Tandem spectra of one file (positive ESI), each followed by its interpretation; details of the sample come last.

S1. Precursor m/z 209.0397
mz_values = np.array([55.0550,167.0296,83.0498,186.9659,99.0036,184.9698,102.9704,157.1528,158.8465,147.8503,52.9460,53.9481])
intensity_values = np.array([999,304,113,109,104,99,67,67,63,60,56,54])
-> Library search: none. Tentative formulas, best first: C7H14O3PS+ 0.18. Neutral losses: C2H2O to 167.0296. By mass alone: 55.0550 C4H7+. RT 5.5 min.

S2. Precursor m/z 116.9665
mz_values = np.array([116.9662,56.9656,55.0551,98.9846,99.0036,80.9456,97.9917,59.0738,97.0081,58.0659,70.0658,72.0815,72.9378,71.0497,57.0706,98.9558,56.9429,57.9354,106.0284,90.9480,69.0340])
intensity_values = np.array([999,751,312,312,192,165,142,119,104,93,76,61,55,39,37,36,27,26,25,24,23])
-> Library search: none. No confident formula. Neutral losses: 2 H2O to 80.9456. RT 5.5 min.

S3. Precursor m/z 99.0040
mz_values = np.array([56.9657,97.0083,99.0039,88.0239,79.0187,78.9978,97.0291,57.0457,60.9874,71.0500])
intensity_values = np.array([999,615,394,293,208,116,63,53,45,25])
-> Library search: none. No confident formula. Neutral losses: HF to 78.9978. RT 5.5 min.

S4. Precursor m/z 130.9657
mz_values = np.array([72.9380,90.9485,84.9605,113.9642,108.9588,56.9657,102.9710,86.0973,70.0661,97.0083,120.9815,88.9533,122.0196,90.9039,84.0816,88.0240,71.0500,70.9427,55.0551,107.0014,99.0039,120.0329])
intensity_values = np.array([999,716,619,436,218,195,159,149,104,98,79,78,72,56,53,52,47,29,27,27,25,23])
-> Reads as inorganic or metal-containing ion. Confidence 0.80. RT 5.5 min.

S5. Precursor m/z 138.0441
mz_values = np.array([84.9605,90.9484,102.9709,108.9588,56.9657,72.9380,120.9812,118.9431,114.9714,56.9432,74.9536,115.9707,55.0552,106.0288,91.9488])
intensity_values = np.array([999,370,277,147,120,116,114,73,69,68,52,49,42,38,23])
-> Probably not a sample metabolite as such: calcium adduct ion, CaC2H12NO3+. Confidence 0.58. RT 5.5 min.

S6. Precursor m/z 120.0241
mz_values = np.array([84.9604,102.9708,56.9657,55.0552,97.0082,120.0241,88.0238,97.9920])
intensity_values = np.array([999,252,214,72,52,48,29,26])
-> Reads as inorganic or metal-containing ion. Confidence 0.80. RT 5.6 min.

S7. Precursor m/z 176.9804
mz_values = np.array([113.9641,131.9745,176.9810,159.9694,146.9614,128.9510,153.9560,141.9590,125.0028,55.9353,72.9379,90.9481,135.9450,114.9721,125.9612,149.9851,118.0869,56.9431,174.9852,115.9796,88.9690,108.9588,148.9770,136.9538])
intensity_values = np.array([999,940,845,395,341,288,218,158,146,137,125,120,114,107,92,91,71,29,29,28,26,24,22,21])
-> Reads as inorganic or metal-containing ion. Confidence 0.80. RT 5.6 min.

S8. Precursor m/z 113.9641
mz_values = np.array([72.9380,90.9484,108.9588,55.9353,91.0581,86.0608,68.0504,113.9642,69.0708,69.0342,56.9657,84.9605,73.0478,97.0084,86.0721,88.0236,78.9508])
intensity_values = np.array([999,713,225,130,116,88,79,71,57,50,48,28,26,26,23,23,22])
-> Probably not a sample metabolite as such: iron adduct ion, FeC2H4NO+. Confidence 0.97. RT 5.6 min.

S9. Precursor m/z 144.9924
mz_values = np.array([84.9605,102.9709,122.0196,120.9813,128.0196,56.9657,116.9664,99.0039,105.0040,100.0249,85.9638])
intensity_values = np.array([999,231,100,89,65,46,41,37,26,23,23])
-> Reads as inorganic or metal-containing ion. Confidence 0.80. RT 5.6 min.

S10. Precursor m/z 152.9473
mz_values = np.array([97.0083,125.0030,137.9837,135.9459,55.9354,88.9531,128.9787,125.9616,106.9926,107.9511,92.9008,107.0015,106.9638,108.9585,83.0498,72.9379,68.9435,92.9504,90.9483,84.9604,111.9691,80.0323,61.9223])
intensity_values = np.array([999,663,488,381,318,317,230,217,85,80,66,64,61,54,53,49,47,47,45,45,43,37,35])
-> Reads as inorganic or metal-containing ion. Confidence 0.80. RT 5.6 min.

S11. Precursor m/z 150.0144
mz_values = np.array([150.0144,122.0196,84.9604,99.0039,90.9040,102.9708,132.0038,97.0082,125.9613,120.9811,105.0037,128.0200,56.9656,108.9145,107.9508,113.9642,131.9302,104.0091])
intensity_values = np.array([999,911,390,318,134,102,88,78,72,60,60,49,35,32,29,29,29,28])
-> Reads as inorganic or metal-containing ion. Confidence 0.80. RT 5.6 min.

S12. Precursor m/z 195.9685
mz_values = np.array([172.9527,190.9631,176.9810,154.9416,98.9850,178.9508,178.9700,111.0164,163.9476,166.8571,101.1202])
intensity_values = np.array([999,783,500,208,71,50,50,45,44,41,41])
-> Reads as inorganic or metal-containing ion. Confidence 0.80. RT 5.6 min.

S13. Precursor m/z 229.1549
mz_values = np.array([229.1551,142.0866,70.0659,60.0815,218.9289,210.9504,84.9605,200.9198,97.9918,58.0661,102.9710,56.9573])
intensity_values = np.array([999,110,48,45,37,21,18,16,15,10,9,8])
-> C11H21N2O3+; most likely C11H20N2O3 as [M+H]+. No structure assigned. Confidence 0.71. RT 5.6 min.
Fragment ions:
  58.0661 C3H8N+ loss of C8H13NO3
  60.0815 C3H10N+ loss of C8H11NO3
  70.0659 C4H8N+ loss of C7H13NO3
  142.0866 C7H12NO2+ loss of C4H9NO
  229.1551 C11H21N2O3+ (precursor)

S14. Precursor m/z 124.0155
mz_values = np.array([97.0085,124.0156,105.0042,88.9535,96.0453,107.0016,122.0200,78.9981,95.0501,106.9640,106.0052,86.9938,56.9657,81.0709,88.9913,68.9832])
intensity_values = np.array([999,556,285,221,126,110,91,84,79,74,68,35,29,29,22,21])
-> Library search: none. No confident formula. RT 5.6 min.

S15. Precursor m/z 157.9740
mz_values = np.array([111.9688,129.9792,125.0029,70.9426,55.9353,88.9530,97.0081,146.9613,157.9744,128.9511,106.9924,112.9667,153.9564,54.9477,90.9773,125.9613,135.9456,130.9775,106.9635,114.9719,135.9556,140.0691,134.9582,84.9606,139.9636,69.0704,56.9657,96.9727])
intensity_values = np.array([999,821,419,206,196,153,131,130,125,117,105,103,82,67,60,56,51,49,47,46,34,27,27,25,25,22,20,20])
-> Reads as inorganic or metal-containing ion. Confidence 0.80. RT 5.7 min.

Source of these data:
Organism: Equus caballus
Material: blood plasma
Health: equine metabolic syndrome (EMS treated group)
Method: dd-MS2 acquisition
Title: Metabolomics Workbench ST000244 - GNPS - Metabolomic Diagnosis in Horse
Keywords: Metabolomics Workbench, ST000244, comparison
MassIVE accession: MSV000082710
